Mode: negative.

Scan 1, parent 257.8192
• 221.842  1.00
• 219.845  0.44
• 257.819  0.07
Likely inorganic or metal-containing ion. RT 0.1 min. CE 30.

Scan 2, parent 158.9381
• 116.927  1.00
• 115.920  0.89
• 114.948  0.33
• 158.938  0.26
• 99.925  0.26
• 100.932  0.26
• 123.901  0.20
Likely inorganic or metal-containing ion. RT 0.1 min. CE 30.

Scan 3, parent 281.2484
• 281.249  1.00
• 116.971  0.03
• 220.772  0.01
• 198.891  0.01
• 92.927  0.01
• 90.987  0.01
Likely inorganic or metal-containing ion. RT 0.3 min. CE 30.

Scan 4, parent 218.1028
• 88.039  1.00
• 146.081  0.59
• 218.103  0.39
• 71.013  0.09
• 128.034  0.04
pantothenic acid, CC(C)(CO)C(O)C(=O)NCCC(=O)O; C9H17NO5, [M-H]-. No standard was run. RT 0.4 min. CE 30.

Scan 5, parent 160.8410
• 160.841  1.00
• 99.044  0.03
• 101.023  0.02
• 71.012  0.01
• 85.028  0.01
Likely inorganic or metal-containing ion. A better scan would help confirm this. RT 0.4 min. CE 30.

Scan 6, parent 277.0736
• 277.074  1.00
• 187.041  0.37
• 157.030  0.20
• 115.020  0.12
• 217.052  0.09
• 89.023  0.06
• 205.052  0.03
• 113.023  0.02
Neutral losses: C2H4O2 to 217.052, C6H10O5 to 115.020. RT 0.4 min. CE 30.

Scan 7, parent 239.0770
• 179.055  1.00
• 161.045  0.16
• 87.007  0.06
[M+CH3COO]- of C6H12O6; probably myo-Inositol, OC1C(O)C(O)C(O)C(O)C1O or a near isomer. RT 0.4 min. CE 30.
Annotated peaks: m/z 179.055 C6H11O6- (C2H4O2 lost) | m/z 161.045 C6H9O5- (C2H6O3 lost)
Ranked candidates for C6H12O6 [M+CH3COO]-: myo-Inositol, OC1C(O)C(O)C(O)C(O)C1O: 72% | cyclohexane-1,1,2,3,4,5-hexol, OC1CC(O)(O)C(O)C(O)C1O: 5% | cyclohexane-1,1,2,3,4,6-hexol, OC1CC(O)C(O)(O)C(O)C1O: 3% | none of these: 20%

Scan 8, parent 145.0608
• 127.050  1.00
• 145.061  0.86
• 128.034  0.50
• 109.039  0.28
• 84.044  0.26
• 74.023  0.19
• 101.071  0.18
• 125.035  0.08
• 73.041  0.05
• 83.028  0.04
Neutral losses: NH3 to 128.034, H2O to 127.050, 2 H2O to 109.039, CO2 to 101.071. RT 0.4 min. CE 30.

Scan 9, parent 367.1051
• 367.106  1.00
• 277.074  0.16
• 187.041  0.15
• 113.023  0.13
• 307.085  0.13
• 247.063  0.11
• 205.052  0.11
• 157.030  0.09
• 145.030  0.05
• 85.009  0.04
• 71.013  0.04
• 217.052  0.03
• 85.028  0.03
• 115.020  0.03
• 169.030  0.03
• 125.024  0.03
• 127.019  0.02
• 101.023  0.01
Neutral losses: C2H4O2 to 307.085, C6H10O5 to 205.052, C6H12O6 to 187.041. RT 0.4 min. CE 30.

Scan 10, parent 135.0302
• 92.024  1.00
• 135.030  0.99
Best ion formula, uncertain: C4H7O5-. A better scan would help confirm this. Much of the strong signal is not assigned to this ion. RT 0.4 min. CE 30.

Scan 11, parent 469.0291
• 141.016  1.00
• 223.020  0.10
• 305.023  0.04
Likely salt cluster ion: C12H18O12Na5-. RT 0.4 min. CE 30.

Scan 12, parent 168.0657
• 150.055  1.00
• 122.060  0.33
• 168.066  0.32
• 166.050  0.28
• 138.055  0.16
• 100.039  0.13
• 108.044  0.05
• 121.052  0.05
Neutral losses: H2O to 150.055, CH2O to 138.055, CH2O2 to 122.060. RT 0.4 min. CE 30.

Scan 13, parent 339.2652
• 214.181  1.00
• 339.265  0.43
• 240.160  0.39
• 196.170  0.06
[M-H]- of C19H36N2O3; probably CUDA (internal standard), O=C(O)CCCCCCCCCCCNC(=O)NC1CCCCC1 or a near isomer. RT 0.5 min. CE 30.
Annotated peaks: m/z 339.265 C19H35N2O3- precursor | m/z 240.160 C13H22NO3- (C6H13N lost) | m/z 214.181 C12H24NO2- | m/z 196.170 C12H22NO-
Ranked candidates for C19H36N2O3 [M-H]-: CUDA (internal standard), O=C(O)CCCCCCCCCCCNC(=O)NC1CCCCC1: 75% | none of these: 25%

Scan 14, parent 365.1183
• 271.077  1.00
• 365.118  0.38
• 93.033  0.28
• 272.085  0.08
Formula candidates: C20H18ClN4O-, score 0.32. RT 0.5 min. CE 30.

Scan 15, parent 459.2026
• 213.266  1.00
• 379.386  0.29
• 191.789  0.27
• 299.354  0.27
Best ion formula, uncertain: C25H31O8-. A better scan would help confirm this. Much of the strong signal is not assigned to this ion. RT 0.6 min. CE 30.

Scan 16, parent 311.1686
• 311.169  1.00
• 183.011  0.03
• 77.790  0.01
Ion C17H27O3S-, likely [M-H]- of C17H28O3S; structure open. A better scan would help confirm this. RT 0.7 min. CE 30.
Annotated peaks: m/z 311.169 C17H27O3S- precursor | m/z 183.011 C8H7O3S-
Ranked candidates for C17H28O3S [M-H]-: 4-undecan-3-ylbenzenesulfonic acid, CCCCCCCCC(CC)c1ccc(S(=O)(=O)O)cc1: 12% | 4-undecan-6-ylbenzenesulfonic acid, CCCCCC(CCCCC)c1ccc(S(=O)(=O)O)cc1: 10% | C11-LAS, CCCCCCC(CCCC)c1ccc(S(=O)(=O)O)cc1: 6% | 4-undecan-2-ylbenzenesulfonic acid, CCCCCCCCCC(C)c1ccc(S(=O)(=O)O)cc1: 6% | none of these: 66%

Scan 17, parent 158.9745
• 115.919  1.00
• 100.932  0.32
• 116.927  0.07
Likely inorganic or metal-containing ion. RT 0.7 min. CE 30.

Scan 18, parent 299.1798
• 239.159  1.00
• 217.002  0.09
Neutral losses: C2H4O2 to 239.159. Formula candidates: C15H27N2O2S-, score 0.41. RT 0.7 min. CE 30.

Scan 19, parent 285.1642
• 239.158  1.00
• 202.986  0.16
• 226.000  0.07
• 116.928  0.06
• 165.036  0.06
Neutral losses: CH2O2 to 239.158. Formula candidates: C14H25N2O2S-, score 0.49. RT 0.7 min. CE 30.

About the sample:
Organism: Homo sapiens
Instrument: Thermo Q Exactive HF hybrid Orbitrap
Preparation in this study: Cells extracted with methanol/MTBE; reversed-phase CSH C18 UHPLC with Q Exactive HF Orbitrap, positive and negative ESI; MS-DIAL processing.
Material: iPSC-derived cardiomyocytes
Method: reversed phase C18, negative mode
Mass range: lowmz
Genotype: HADHA mutant
Time: 12 days
Treatment: fatty acid supplementation
Study: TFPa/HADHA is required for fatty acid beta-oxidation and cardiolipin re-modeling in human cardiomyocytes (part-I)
